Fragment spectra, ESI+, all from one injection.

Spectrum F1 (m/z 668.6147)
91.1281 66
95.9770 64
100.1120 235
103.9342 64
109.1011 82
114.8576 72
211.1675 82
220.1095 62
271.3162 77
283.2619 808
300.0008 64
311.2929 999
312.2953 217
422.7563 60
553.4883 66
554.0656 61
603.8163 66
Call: Ion formula probably C41H82NO5+. RT 61.6 min.
Peaks:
  311.2929 C20H39O2+
  283.2619 C18H35O2+
  211.1675 C13H23O2+
  109.1011 C8H13+

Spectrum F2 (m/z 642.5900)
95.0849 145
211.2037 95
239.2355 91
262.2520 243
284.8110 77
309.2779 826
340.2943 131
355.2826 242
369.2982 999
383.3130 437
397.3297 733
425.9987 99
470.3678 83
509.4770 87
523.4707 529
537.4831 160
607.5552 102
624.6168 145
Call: Neutral losses: H2O + NH3 to 607.5552. Fragments with one fitting formula: 95.0849 C7H11+. RT 61.7 min.

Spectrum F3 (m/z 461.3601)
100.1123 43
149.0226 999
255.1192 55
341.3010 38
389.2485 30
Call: Likely formula C29H48O4 ([M+H]+, ion C29H49O4+). RT 61.7 min.
Chance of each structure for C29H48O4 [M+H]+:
  1-O-decyl 2-O-undecyl benzene-1,2-dicarboxylate, CCCCCCCCCCCOC(=O)c1ccccc1C(=O)OCCCCCCCCCC, p=0.16
  2-henicosoxycarbonylbenzoic acid, CCCCCCCCCCCCCCCCCCCCCOC(=O)c1ccccc1C(=O)O, p=0.10
  2-O-heptan-2-yl 1-O-tetradecyl benzene-1,2-dicarboxylate, CCCCCCCCCCCCCCOC(=O)c1ccccc1C(=O)OC(C)CCCCC, p=0.03
  something else, p=0.71
Peaks:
  149.0226 C8H5O3+

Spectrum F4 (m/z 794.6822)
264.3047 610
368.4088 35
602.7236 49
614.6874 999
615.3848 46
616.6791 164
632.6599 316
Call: The ion is C48H92NO7+. A better scan would help confirm this. RT 61.8 min.

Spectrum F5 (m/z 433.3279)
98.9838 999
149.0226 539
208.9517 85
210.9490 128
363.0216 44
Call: Ion formula probably C27H45O4+. Some main peaks are unassigned, so the spectrum may be mixed. RT 62.4 min.

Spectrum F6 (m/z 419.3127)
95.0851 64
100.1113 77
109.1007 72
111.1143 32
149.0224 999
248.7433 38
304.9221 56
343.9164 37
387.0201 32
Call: [M+H]+ of C26H42O4; a weak lead is Diisononyl phthalate, CC(C)CCCCCCOC(=O)c1ccccc1C(=O)OCCCCCCC(C)C or something close to it. Likely class: Benzene and substituted derivatives. RT 62.4 min.
Chance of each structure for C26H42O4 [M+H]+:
  Diisononyl phthalate, CC(C)CCCCCCOC(=O)c1ccccc1C(=O)OCCCCCCC(C)C, p=0.60
  Octyl decyl phthalate, CCCCCCCCCCOC(=O)c1ccccc1C(=O)OCCCCCCCC, p=0.03
  Dinonyl phthalate, CCCCCCCCCOC(=O)c1ccccc1C(=O)OCCCCCCCCC, p=0.03
  something else, p=0.34
Peaks:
  149.0224 C8H5O3+
  109.1007 C8H13+
  95.0851 C7H11+

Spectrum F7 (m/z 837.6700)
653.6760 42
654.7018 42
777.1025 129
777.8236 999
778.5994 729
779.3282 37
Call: Ion formula probably C47H93N2NaO6P+. The selected precursor is its M+2 isotope peak. RT 62.5 min.

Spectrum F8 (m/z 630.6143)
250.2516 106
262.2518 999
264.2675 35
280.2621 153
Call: Tentatively the lipid Cer 42:2;O2 (C42H81NO3, [M+H-H2O]+). RT 62.9 min.
Peaks:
  280.2621 C18H34NO+
  262.2518 C18H32N+
  250.2516 C17H32N+

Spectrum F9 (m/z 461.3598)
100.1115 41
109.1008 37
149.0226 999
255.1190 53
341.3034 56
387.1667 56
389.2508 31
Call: Likely formula C29H48O4 ([M+H]+, ion C29H49O4+). RT 63.0 min.
Chance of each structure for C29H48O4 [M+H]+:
  1-O-decyl 2-O-undecyl benzene-1,2-dicarboxylate, CCCCCCCCCCCOC(=O)c1ccccc1C(=O)OCCCCCCCCCC, p=0.16
  2-henicosoxycarbonylbenzoic acid, CCCCCCCCCCCCCCCCCCCCCOC(=O)c1ccccc1C(=O)O, p=0.10
  2-O-heptan-2-yl 1-O-tetradecyl benzene-1,2-dicarboxylate, CCCCCCCCCCCCCCOC(=O)c1ccccc1C(=O)OC(C)CCCCC, p=0.03
  something else, p=0.71
Peaks:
  341.3034 C21H41O3+
  149.0226 C8H5O3+

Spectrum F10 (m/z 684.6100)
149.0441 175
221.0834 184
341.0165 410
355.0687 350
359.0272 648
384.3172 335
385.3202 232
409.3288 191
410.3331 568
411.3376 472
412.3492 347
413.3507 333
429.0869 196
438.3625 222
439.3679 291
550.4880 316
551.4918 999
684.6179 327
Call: The ion is C41H82NO6+. RT 63.0 min.

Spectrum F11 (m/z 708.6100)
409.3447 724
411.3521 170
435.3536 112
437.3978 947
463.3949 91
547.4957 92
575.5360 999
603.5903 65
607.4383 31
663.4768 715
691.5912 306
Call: Ion formula probably C43H82NO6+. RT 63.2 min.
Peaks:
  575.5360 C38H71O3+
  463.3949 C26H55O6+
  437.3978 C28H53O3+

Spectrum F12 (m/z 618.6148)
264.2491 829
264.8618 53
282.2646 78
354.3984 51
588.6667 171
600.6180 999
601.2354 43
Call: The ion is C41H80NO2+. A better scan would help confirm this. Some main peaks are unassigned, so the spectrum may be mixed. RT 63.3 min.

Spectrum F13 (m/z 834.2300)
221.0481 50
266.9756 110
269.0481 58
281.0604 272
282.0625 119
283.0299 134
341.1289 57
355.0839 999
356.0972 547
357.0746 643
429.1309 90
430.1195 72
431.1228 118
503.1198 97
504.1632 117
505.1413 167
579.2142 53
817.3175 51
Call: Reads as siloxane background ion. A better scan would help confirm this. RT 63.6 min.

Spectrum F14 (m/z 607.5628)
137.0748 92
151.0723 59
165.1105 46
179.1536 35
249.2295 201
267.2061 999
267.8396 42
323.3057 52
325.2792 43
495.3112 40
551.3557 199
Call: The ion is C39H75O4+. A better scan would help confirm this. RT 63.6 min.

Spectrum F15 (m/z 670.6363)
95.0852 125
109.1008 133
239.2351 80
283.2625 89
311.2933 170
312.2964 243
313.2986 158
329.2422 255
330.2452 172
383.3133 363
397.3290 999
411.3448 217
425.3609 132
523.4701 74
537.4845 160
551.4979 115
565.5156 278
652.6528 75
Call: Fragments with one fitting formula: 109.1008 C8H13+, 95.0852 C7H11+. RT 63.8 min.

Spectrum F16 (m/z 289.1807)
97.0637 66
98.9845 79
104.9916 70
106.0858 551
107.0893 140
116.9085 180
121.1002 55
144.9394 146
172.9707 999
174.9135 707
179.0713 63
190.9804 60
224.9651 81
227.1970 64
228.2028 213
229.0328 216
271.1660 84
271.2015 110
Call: Fragments with one fitting formula: 121.1002 C9H13+. RT 63.9 min.

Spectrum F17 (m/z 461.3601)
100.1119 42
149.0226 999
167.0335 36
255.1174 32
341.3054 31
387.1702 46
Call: Likely formula C29H48O4 ([M+H]+, ion C29H49O4+). RT 64.0 min.
Chance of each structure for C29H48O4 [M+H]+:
  1-O-decyl 2-O-undecyl benzene-1,2-dicarboxylate, CCCCCCCCCCCOC(=O)c1ccccc1C(=O)OCCCCCCCCCC, p=0.16
  2-henicosoxycarbonylbenzoic acid, CCCCCCCCCCCCCCCCCCCCCOC(=O)c1ccccc1C(=O)O, p=0.10
  2-O-heptan-2-yl 1-O-tetradecyl benzene-1,2-dicarboxylate, CCCCCCCCCCCCCCOC(=O)c1ccccc1C(=O)OC(C)CCCCC, p=0.03
  something else, p=0.71
Peaks:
  149.0226 C8H5O3+

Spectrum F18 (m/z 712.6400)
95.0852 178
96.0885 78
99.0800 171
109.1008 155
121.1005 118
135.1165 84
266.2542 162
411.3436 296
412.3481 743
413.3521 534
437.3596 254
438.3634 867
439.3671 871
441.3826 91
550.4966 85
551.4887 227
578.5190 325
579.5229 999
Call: Ion formula probably C43H86NO6+. RT 64.8 min.

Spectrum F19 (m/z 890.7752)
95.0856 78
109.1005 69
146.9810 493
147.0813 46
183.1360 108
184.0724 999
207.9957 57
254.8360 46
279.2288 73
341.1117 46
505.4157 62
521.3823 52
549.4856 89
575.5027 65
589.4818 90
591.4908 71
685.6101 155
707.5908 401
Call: Fragments with one fitting formula: 109.1005 C8H13+, 95.0856 C7H11+. RT 64.9 min.

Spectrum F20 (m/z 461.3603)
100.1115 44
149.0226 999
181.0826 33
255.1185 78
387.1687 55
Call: Likely formula C29H48O4 ([M+H]+, ion C29H49O4+). RT 65.1 min.
Chance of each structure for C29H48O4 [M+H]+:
  1-O-decyl 2-O-undecyl benzene-1,2-dicarboxylate, CCCCCCCCCCCOC(=O)c1ccccc1C(=O)OCCCCCCCCCC, p=0.16
  2-henicosoxycarbonylbenzoic acid, CCCCCCCCCCCCCCCCCCCCCOC(=O)c1ccccc1C(=O)O, p=0.10
  2-O-heptan-2-yl 1-O-tetradecyl benzene-1,2-dicarboxylate, CCCCCCCCCCCCCCOC(=O)c1ccccc1C(=O)OC(C)CCCCC, p=0.03
  something else, p=0.71
Peaks:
  149.0226 C8H5O3+

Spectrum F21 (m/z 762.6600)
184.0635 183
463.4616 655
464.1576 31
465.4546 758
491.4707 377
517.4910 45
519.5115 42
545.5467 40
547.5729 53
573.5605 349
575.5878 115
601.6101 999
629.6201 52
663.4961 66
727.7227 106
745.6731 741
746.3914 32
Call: The ion is C47H88NO6+. A better scan would help confirm this. RT 65.3 min.

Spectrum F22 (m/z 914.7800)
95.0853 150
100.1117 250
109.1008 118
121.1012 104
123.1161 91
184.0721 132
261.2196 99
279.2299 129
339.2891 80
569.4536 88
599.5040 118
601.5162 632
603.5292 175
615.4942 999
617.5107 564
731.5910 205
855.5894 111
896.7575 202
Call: Fragments with one fitting formula: 123.1161 C9H15+, 121.1012 C9H13+, 109.1008 C8H13+, 100.1117 C6H14N+, 95.0853 C7H11+. RT 65.7 min.

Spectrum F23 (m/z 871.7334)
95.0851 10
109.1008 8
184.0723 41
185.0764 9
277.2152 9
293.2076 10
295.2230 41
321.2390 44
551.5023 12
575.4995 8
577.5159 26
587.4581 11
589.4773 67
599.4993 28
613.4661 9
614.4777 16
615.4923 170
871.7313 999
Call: Ion formula probably C53H100NaO7+. RT 65.7 min.
Peaks:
  871.7313 precursor
  615.4923 C37H68NaO5+
  599.4993 C37H68NaO4+
  551.5023 C35H67O4+
  321.2390 C18H34NaO3+
  295.2230 C16H32NaO3+
  293.2076 C16H30NaO3+
  277.2152 C18H29O2+
  184.0723 C9H12O4+•
  109.1008 C8H13+
  95.0851 C7H11+

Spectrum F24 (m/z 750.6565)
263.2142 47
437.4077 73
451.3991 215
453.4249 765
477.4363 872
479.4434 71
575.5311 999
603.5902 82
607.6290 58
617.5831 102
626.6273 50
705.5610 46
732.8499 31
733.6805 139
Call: The ion is C46H88NO6+. A better scan would help confirm this. RT 65.9 min.

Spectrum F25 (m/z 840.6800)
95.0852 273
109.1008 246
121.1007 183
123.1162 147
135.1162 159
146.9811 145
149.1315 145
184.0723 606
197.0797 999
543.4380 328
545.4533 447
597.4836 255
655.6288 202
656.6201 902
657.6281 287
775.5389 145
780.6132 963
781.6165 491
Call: Probably PE 44:1, C49H96NO8P, as [M+H-H2O]+. A better scan would help confirm this. RT 66.1 min.
Peaks:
  597.4836 C32H70O7P+
  545.4533 C35H61O4+
  197.0797 C10H13O4+
  184.0723 C5H15NO4P+
  149.1315 C11H17+
  135.1162 C10H15+
  123.1162 C9H15+
  121.1007 C9H13+
  109.1008 C8H13+
  95.0852 C7H11+

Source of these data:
Organism or sample type: Mus musculus
Instrument: LTQ Orbitrap Velos
Method: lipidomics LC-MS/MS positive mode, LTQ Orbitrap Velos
Time: 1 days
Material: lung
Data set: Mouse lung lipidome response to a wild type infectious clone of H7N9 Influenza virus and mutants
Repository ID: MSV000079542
